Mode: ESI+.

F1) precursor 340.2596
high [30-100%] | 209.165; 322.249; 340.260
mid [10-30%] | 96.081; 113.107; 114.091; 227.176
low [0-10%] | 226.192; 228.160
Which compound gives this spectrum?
Likely O=C1CCCCCNC(=O)CCCCCNC(=O)CCCCCN1 (C18H33N3O3, [M+H]+). Likely class: Lactams. Retention time: 220 s.
Peak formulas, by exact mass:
340.260 precursor
322.249 C18H32N3O2+ (H2O lost)
227.176 C12H23N2O2+
226.192 C12H24N3O+
209.165 C12H21N2O+
114.091 C6H12NO+
113.107 C6H13N2+
96.081 C6H10N+
Structure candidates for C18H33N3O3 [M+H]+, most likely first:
75% O=C1CCCCCNC(=O)CCCCCNC(=O)CCCCCN1
25% none of these

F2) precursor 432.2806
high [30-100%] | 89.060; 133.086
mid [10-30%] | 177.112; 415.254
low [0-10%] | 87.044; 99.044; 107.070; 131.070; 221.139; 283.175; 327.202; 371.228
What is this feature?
Likely Nonaethylene glycol, OCCOCCOCCOCCOCCOCCOCCOCCOCCO (C18H38O10, [M+NH4]+). Likely class: Organooxygen compounds. Retention time: 222 s.
Peak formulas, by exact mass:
415.254 C18H39O10+ (NH3 lost)
177.112 C8H17O4+ from *CCOCCOCCOCCO
133.086 C6H13O3+ from *CCOCCOCCO
89.060 C4H9O2+ from *CCOCCO
87.044 C4H7O2+
Structure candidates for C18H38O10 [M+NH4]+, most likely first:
88% Nonaethylene glycol, OCCOCCOCCOCCOCCOCCOCCOCCOCCO
12% none of these

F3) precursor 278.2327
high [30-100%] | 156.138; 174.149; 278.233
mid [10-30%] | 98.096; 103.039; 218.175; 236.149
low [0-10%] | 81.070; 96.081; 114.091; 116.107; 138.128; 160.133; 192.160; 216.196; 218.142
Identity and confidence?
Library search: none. Formula candidates: C14H32NO4+ (score 0.87, explains 77%). Under C14H32NO4+: peaks explained: 218.175 C11H24NO3+, 216.196 C12H26NO2+, 174.149 C9H20NO2+, 116.107 C6H14NO+, 114.091 C6H12NO+, 103.039 C4H7O3+, 98.096 C6H12N+. Retention time: 223 s.

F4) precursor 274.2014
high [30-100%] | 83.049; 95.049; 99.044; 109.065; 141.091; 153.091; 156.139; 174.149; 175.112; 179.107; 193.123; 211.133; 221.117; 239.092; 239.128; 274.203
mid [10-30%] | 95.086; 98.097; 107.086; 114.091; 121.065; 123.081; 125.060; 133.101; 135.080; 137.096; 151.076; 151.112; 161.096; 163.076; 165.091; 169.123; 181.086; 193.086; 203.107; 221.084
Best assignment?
Composition C14H28NO4+; not identified further. A better scan would help confirm this. Retention time: 223 s.
Peak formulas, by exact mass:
274.203 precursor
211.133 C12H19O3+ (C2H9NO lost)
193.123 C12H17O2+ (C2H11NO2 lost)
179.107 C11H15O2+ (C3H13NO2 lost)
175.112 C12H15O+ (C2H13NO3 lost)
174.149 C9H20NO2+
169.123 C10H17O2+
161.096 C11H13O+
156.139 C9H18NO+
141.091 C8H13O2+
137.096 C9H13O+
135.080 C9H11O+
133.101 C10H13+
125.060 C7H9O2+
123.081 C8H11O+
121.065 C8H9O+
109.065 C7H9O+
107.086 C8H11+
99.044 C5H7O2+
95.086 C7H11+
95.049 C6H7O+
83.049 C5H7O+

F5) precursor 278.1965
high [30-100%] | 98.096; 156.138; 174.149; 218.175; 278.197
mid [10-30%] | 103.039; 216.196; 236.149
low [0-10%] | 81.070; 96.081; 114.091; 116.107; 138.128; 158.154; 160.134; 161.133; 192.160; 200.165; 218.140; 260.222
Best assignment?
Best ion formula, uncertain: C13H28NO5+. Retention time: 225 s.
Peak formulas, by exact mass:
278.197 precursor
236.149 C10H22NO5+ (C3H6 lost)
218.175 C11H24NO3+ (C2H4O2 lost)
216.196 C12H26NO2+ (CH2O3 lost)
174.149 C9H20NO2+
160.134 C8H18NO2+
158.154 C9H20NO+
156.138 C9H18NO+
138.128 C9H16N+
116.107 C6H14NO+
114.091 C6H12NO+
103.039 C4H7O3+
98.096 C6H12N+
81.070 C6H9+

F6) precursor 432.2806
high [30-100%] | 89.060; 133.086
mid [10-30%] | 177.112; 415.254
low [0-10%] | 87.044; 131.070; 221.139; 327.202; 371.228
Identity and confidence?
Likely Nonaethylene glycol, OCCOCCOCCOCCOCCOCCOCCOCCOCCO (C18H38O10, [M+NH4]+). Likely class: Organooxygen compounds. Retention time: 227 s.
Peak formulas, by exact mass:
415.254 C18H39O10+ (NH3 lost)
177.112 C8H17O4+ from *CCOCCOCCOCCO
133.086 C6H13O3+ from *CCOCCOCCO
89.060 C4H9O2+ from *CCOCCO
87.044 C4H7O2+
Structure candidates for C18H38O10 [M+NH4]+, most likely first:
88% Nonaethylene glycol, OCCOCCOCCOCCOCCOCCOCCOCCOCCO
12% none of these

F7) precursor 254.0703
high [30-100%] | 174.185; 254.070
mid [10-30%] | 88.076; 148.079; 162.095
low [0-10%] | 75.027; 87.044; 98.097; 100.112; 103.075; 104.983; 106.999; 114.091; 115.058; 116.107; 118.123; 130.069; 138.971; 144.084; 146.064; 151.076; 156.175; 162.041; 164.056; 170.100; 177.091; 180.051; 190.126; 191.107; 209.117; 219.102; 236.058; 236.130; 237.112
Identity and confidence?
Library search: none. No formula scored well. Fragments with one fitting formula: 151.076 C9H11O2+, 118.123 C6H16NO+, 116.107 C6H14NO+, 114.091 C6H12NO+, 98.097 C6H12N+, 88.076 C4H10NO+. Retention time: 232 s.

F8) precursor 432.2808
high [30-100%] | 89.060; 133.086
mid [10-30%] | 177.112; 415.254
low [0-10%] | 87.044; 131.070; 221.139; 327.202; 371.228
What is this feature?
Likely Nonaethylene glycol, OCCOCCOCCOCCOCCOCCOCCOCCOCCO (C18H38O10, [M+NH4]+). Likely class: Organooxygen compounds. Retention time: 233 s.
Peak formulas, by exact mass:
415.254 C18H39O10+ (NH3 lost)
177.112 C8H17O4+ from *CCOCCOCCOCCO
133.086 C6H13O3+ from *CCOCCOCCO
89.060 C4H9O2+ from *CCOCCO
87.044 C4H7O2+
Structure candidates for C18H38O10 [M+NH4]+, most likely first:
88% Nonaethylene glycol, OCCOCCOCCOCCOCCOCCOCCOCCOCCO
12% none of these

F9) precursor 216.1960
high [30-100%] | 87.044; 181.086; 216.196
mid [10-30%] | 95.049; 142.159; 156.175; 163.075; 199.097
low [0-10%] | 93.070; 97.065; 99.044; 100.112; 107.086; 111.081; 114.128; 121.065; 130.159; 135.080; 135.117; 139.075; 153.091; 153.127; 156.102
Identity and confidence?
Best ion formula, uncertain: C12H26NO2+. Retention time: 236 s.
Peak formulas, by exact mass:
216.196 precursor
156.175 C10H22N+ (C2H4O2 lost)
142.159 C9H20N+ (C3H6O2 lost)
130.159 C8H20N+ (C4H6O2 lost)
111.081 C7H11O+
100.112 C6H14N+
99.044 C5H7O2+
95.049 C6H7O+
93.070 C7H9+
87.044 C4H7O2+
Structure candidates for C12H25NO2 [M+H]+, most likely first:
13% 2-(dibutylamino)ethyl acetate, CCCCN(CCCC)CCOC(C)=O (in silico)
87% none of these

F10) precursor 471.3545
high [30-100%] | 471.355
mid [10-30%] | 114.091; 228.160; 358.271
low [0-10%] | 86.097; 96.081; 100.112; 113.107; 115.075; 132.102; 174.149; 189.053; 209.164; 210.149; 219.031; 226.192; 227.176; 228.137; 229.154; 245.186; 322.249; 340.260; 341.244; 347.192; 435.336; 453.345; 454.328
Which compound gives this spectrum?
Tentatively NCCCCCC(=O)NCCCCCC(=O)NCCCCCC(=O)NCCCCCC(=O)O (C24H46N4O5, [M+H]+). Likely class: Fatty Acyls. Retention time: 237 s.
Peak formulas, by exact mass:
471.355 precursor
454.328 C24H44N3O5+ (NH3 lost)
453.345 C24H45N4O4+ (H2O lost)
341.244 C18H33N2O4+
340.260 C18H34N3O3+
322.249 C18H32N3O2+
245.186 C12H25N2O3+
229.154 C11H21N2O3+
228.160 C12H22NO3+
227.176 C12H23N2O2+
226.192 C12H24N3O+
210.149 C12H20NO2+
209.164 C12H21N2O+
174.149 C9H20NO2+
132.102 C6H14NO2+
114.091 C6H12NO+
113.107 C6H13N2+
100.112 C6H14N+
96.081 C6H10N+
86.097 C5H12N+
Structure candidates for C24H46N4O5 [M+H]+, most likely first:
60% NCCCCCC(=O)NCCCCCC(=O)NCCCCCC(=O)NCCCCCC(=O)O
40% none of these

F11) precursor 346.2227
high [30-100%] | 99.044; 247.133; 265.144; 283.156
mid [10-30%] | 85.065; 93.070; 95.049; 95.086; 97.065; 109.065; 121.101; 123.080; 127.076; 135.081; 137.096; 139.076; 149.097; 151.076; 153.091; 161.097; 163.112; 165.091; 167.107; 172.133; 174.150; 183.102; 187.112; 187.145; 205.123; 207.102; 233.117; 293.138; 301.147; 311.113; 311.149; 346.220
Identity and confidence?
Ion C17H32NO6+, likely [M+NH4]+ of C17H28O6; structure open. Retention time: 237 s.
Peak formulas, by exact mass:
346.220 precursor
265.144 C15H21O4+ (C2H11NO2 lost)
247.133 C15H19O3+ (C2H13NO3 lost)
233.117 C14H17O3+
187.112 C13H15O+
183.102 C10H15O3+
174.150 C9H20NO2+
172.133 C9H18NO2+
167.107 C10H15O2+
165.091 C10H13O2+
163.112 C11H15O+
161.097 C11H13O+
153.091 C9H13O2+
151.076 C9H11O2+
149.097 C10H13O+
139.076 C8H11O2+
137.096 C9H13O+
135.081 C9H11O+
127.076 C7H11O2+
123.080 C8H11O+
121.101 C9H13+
109.065 C7H9O+
99.044 C5H7O2+
97.065 C6H9O+
95.086 C7H11+
95.049 C6H7O+
93.070 C7H9+
85.065 C5H9O+

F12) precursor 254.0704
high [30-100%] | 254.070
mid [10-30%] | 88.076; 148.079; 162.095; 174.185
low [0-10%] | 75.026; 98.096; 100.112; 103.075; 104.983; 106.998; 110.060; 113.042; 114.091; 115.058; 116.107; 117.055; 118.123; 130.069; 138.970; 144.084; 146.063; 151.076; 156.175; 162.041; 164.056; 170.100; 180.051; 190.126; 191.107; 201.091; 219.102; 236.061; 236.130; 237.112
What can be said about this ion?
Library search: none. No formula scored well. Fragments with one fitting formula: 118.123 C6H16NO+, 116.107 C6H14NO+, 114.091 C6H12NO+, 88.076 C4H10NO+. Retention time: 238 s.

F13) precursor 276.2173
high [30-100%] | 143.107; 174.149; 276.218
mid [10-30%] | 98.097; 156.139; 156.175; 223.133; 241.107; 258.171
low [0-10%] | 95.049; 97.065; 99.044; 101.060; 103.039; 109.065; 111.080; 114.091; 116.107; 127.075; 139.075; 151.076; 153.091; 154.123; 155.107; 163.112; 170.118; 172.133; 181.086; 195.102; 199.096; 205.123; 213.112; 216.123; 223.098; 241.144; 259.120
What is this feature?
Best ion formula, uncertain: C14H30NO4+. Retention time: 238 s.
Peak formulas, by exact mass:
276.218 precursor
174.149 C9H20NO2+
172.133 C9H18NO2+
156.175 C10H22N+
156.139 C9H18NO+
151.076 C9H11O2+
143.107 C8H15O2+
139.075 C8H11O2+
127.075 C7H11O2+
116.107 C6H14NO+
114.091 C6H12NO+
111.080 C7H11O+
109.065 C7H9O+
101.060 C5H9O2+
99.044 C5H7O2+
98.097 C6H12N+
97.065 C6H9O+
95.049 C6H7O+

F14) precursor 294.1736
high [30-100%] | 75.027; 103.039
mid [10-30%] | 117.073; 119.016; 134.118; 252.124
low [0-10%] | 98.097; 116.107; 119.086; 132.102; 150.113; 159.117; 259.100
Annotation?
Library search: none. Formula candidates: C13H28NO4S+ (score 0.64, explains 82%). Top candidate: [M+H]+ of C13H27NO4S. Under C13H28NO4S+: main product ions: 134.118 C6H16NO2+, 119.016 C4H7O2S+, 117.073 C6H13S+, 116.107 C6H14NO+, 103.039 C4H7O3+, 98.097 C6H12N+, 75.027 C3H7S+. Retention time: 240 s.

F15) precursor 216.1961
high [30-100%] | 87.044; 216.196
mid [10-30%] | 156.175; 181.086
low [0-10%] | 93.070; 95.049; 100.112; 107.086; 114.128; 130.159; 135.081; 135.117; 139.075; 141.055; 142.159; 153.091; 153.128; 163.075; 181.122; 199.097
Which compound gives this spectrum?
Ion C12H26NO2+, likely [M+H]+ of C12H25NO2; structure open. Retention time: 242 s.
Peak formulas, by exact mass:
216.196 precursor
156.175 C10H22N+ (C2H4O2 lost)
142.159 C9H20N+ (C3H6O2 lost)
130.159 C8H20N+ (C4H6O2 lost)
100.112 C6H14N+
87.044 C4H7O2+
Structure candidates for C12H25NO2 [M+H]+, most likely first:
19% 2-(dibutylamino)ethyl acetate, CCCCN(CCCC)CCOC(C)=O (in silico)
81% none of these

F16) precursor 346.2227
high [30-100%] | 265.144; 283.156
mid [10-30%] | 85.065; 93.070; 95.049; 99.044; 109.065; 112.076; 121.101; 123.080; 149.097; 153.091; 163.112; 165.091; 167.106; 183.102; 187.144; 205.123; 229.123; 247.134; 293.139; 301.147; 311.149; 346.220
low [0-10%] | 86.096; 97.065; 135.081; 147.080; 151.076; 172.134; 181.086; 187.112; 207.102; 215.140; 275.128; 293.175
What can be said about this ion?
Ion C17H32NO6+, likely [M+NH4]+ of C17H28O6; structure open. Retention time: 245 s.
Peak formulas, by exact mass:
346.220 precursor
293.175 C17H25O4+ (2 H2O + NH3 lost)
265.144 C15H21O4+ (C2H11NO2 lost)
247.134 C15H19O3+ (C2H13NO3 lost)
229.123 C15H17O2+
187.112 C13H15O+
183.102 C10H15O3+
181.086 C10H13O3+
172.134 C9H18NO2+
167.106 C10H15O2+
165.091 C10H13O2+
163.112 C11H15O+
153.091 C9H13O2+
151.076 C9H11O2+
149.097 C10H13O+
147.080 C10H11O+
135.081 C9H11O+
123.080 C8H11O+
121.101 C9H13+
109.065 C7H9O+
99.044 C5H7O2+
97.065 C6H9O+
95.049 C6H7O+
93.070 C7H9+
85.065 C5H9O+

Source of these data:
Source given for the study: environmental samples
Acquired on: Q Exactive
Study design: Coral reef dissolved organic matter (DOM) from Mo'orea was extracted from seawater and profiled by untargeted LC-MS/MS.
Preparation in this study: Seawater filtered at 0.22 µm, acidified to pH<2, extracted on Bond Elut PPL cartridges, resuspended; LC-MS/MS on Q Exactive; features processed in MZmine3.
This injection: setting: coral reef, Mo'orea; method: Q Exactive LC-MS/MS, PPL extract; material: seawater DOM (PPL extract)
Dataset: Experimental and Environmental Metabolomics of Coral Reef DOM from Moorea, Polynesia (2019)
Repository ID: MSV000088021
